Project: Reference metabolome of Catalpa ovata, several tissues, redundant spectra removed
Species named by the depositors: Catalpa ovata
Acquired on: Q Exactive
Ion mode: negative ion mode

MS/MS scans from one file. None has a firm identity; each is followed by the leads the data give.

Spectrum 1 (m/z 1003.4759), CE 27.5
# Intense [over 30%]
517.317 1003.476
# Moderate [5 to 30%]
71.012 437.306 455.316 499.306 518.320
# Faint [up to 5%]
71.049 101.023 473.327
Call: Likely formula C48H76O22 ([M-H]-, ion C48H75O22-).
Peaks:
  437.306 = C29H41O3-
  455.316 = C29H43O4-
  473.327 = C29H45O5-
  499.306 = C30H43O6-
  517.317 = C30H45O7-
  1003.476 = precursor

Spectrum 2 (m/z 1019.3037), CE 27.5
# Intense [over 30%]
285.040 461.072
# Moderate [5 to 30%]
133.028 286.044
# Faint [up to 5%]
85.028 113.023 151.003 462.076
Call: Tentative composition C47H55O25-.
Chance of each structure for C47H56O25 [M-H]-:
  COc1ccccc1C(=O)OC1C(O)C(C)OC(Oc2cc(O)c3c(=O)c(OC4OC(COC5OC(C)C(O)C(O)C5O)C(O)C(O)C4OC4OC(C)C(O)C(O)C4O)c(-c4ccc(O)cc4)oc3c2)C1O, p=13%
  COc1ccccc1C(=O)OC1C(Oc2cc(O)c3c(=O)c(OC4OC(COC5OC(C)C(O)C(O)C5O)C(O)C(O)C4OC4OC(C)C(O)C(O)C4O)c(-c4ccc(O)cc4)oc3c2)OC(C)C(O)C1O, p=4%
  COc1ccccc1C(=O)OC1C(C)OC(Oc2cc(O)c3c(=O)c(OC4OC(COC5OC(C)C(O)C(O)C5O)C(O)C(O)C4OC4OC(C)C(O)C(O)C4O)c(-c4ccc(O)cc4)oc3c2)C(O)C1O, p=3%
  not listed, p=80%
Peaks:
  285.040 = C15H9O6-
  461.072 = C21H17O12-

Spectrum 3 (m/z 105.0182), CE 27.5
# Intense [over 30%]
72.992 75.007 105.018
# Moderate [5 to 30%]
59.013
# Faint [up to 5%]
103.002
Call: Neutral losses: CH2O to 75.007, CH4O to 72.992, CH2O2 to 59.013. Formula: undetermined. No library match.

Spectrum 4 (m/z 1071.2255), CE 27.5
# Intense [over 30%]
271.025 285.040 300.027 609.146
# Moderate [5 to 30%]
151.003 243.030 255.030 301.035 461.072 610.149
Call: Tentative composition C48H47O28-.
Peaks:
  243.030 = C13H7O5-
  285.040 = C15H9O6-
  300.027 = C15H8O7-•
  301.035 = C15H9O7-
  461.072 = C21H17O12-
  609.146 = C27H29O16-

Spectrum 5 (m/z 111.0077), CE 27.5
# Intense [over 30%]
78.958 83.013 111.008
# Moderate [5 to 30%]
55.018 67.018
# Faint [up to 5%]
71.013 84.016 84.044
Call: Neutral losses: CO to 83.013, CO2 to 67.018. Formula: undetermined. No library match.

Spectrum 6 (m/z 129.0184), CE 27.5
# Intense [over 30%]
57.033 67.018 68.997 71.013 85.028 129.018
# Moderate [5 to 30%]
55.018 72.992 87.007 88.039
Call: Neutral losses: C2H2O to 87.007, CO2 to 85.028, C2H4O2 to 68.997, C2H2O3 to 55.018. Formula: undetermined. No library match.

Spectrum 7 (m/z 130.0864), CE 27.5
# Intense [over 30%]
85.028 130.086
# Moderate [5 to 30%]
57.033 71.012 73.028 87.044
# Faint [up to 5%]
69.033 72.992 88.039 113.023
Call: Neutral losses: C2H7N to 85.028, C3H9N to 71.012. Formula: undetermined. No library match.

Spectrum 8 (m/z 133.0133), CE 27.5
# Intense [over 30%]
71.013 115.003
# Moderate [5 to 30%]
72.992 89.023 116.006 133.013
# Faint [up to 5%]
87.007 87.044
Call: Neutral losses: H2O to 115.003, C2H4O2 to 72.992. Formula: undetermined. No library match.

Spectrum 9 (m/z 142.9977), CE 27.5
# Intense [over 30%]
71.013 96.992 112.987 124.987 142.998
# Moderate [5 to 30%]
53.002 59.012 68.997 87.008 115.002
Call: Neutral losses: H2O to 124.987, CO to 115.002, CH2O to 112.987, CH2O2 to 96.992. Formula: undetermined. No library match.

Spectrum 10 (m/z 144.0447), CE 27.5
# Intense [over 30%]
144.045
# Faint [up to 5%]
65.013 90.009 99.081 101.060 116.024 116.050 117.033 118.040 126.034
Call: Neutral losses: H2O to 126.034, HCN to 117.033, CO to 116.050. Formula: undetermined. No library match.

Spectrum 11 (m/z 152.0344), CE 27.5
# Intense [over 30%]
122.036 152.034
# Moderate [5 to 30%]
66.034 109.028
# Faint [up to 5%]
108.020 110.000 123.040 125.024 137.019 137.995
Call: Neutral losses: HNCO to 109.028, C3H2O3 to 66.034. Low-mass fragments fit 122.036 C5H4N3O-, 108.020 C4H2N3O-. Formula: undetermined. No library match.

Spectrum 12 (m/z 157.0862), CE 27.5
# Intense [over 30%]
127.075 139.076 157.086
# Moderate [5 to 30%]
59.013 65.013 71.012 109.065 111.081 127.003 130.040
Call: Neutral losses: H2O to 139.076, CH2O to 127.075, CH2O2 to 111.081. Formula: undetermined. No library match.

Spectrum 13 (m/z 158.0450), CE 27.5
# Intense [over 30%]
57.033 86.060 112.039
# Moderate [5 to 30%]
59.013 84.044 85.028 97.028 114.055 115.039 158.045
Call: Neutral losses: HNCO to 115.039, CO2 to 114.055, CH2O2 to 112.039, C2H2O3 to 84.044. Formula: undetermined. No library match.

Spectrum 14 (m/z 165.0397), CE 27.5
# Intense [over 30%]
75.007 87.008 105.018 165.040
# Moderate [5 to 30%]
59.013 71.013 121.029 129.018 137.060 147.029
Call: Tentative composition C5H9O6-. The call may need more than this one scan.

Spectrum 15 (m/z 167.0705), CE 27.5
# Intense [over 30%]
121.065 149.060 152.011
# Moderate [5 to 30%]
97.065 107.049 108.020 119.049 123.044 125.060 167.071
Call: Neutral losses: H2O to 149.060, C2H2O to 125.060, CH2O2 to 121.065, C2H4O2 to 107.049. Low-mass fragments fit 108.020 C4H2N3O-. Formula: undetermined. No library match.

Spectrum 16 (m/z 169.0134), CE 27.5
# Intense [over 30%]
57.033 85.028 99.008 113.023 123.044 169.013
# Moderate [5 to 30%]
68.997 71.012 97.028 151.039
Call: Formula: undetermined. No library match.

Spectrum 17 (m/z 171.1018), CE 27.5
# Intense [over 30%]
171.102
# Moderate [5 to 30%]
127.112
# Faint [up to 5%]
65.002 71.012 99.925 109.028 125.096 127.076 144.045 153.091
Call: Neutral losses: H2O to 153.091, CO2 to 127.112, CH2O2 to 125.096. Formula: undetermined. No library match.

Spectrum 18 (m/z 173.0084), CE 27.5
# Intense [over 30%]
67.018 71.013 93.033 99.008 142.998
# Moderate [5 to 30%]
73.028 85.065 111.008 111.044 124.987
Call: The ion is C6H5O6-.

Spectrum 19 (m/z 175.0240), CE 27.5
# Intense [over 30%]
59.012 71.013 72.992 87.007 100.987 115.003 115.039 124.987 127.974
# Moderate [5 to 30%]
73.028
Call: Tentative composition C6H7O6-. The call may need more than this one scan.

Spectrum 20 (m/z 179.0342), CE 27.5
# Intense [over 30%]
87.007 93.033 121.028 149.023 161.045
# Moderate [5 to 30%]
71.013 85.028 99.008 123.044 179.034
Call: Neutral losses: CH2O to 149.023, C3H2O3 to 93.033. Formula: undetermined. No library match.

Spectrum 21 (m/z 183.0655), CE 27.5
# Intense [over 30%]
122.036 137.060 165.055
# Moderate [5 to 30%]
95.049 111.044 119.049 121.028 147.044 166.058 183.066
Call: Tentative composition C9H11O4-.

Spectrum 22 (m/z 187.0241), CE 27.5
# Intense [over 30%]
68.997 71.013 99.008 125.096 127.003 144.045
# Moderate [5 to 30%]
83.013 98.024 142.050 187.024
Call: Neutral losses: C2H4O2 to 127.003. Formula: undetermined. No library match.

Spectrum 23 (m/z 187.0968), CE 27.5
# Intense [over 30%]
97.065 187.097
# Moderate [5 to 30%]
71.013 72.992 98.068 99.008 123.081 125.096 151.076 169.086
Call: Neutral losses: 2 H2O to 151.076, CH2O2 + H2O to 123.081. Formula: undetermined. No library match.

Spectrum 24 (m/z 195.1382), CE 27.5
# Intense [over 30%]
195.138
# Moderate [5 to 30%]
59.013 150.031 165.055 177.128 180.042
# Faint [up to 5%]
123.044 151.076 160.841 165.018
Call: Tentative composition C12H19O2-. The call may need more than this one scan.

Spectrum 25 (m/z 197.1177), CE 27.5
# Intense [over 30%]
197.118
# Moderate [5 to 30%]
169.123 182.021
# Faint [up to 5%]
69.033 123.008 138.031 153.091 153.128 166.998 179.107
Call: Tentative composition C11H17O3-. The call may need more than this one scan.

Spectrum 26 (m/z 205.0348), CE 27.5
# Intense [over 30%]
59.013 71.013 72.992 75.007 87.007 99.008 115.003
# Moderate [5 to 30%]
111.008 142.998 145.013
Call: Tentative composition C7H9O7-. The call may need more than this one scan.

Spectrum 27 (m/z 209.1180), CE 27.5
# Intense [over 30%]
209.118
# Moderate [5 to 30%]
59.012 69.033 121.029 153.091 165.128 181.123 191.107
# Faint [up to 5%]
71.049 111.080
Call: Tentative composition C12H17O3-. The call may need more than this one scan.
Peaks:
  153.091 = C9H13O2- (C3H4O lost)
  165.128 = C11H17O- (CO2 lost)
  181.123 = C11H17O2- (CO lost)
  191.107 = C12H15O2- (H2O lost)
  209.118 = precursor

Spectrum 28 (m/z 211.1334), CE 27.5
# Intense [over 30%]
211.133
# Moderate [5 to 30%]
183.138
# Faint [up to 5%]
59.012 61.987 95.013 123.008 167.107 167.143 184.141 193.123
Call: Tentative composition C12H19O3-. The call may need more than this one scan.
Peaks:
  167.143 = C11H19O- (CO2 lost)
  183.138 = C11H19O2- (CO lost)
  193.123 = C12H17O2- (H2O lost)
  211.133 = precursor

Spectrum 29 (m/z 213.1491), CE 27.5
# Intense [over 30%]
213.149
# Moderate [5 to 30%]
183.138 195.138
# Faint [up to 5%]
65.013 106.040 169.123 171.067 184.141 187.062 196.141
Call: Neutral losses: H2O to 195.138, CH2O to 183.138. Formula: undetermined. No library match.

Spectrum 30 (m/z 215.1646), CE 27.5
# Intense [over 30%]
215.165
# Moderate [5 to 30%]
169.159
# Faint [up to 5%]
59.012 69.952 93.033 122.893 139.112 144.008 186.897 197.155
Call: Tentative composition C12H23O3-.

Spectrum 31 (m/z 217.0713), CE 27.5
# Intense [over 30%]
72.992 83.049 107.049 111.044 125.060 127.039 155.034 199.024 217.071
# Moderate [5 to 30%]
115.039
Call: Likely formula C9H14O6 ([M-H]-, ion C9H13O6-).

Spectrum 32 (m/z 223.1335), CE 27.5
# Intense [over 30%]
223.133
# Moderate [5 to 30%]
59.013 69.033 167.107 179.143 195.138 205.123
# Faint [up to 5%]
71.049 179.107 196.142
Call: Tentative composition C13H19O3-. The call may need more than this one scan.
Peaks:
  167.107 = C10H15O2- (C3H4O lost)
  179.107 = C11H15O2- (C2H4O lost)
  179.143 = C12H19O- (CO2 lost)
  195.138 = C12H19O2- (CO lost)
  205.123 = C13H17O2- (H2O lost)
  223.133 = precursor

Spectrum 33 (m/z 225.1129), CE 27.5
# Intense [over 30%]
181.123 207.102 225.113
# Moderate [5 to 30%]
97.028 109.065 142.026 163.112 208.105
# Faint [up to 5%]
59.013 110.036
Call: Tentative composition C12H17O4-. The call may need more than this one scan.
Peaks:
  163.112 = C11H15O- (CH2O3 lost)
  181.123 = C11H17O2- (CO2 lost)
  207.102 = C12H15O3- (H2O lost)
  225.113 = precursor

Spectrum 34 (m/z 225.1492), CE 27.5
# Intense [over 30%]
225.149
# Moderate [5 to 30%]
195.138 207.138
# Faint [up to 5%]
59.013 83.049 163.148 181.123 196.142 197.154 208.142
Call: Neutral losses: H2O to 207.138, CO to 197.154, CH2O to 195.138. Formula: undetermined. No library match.
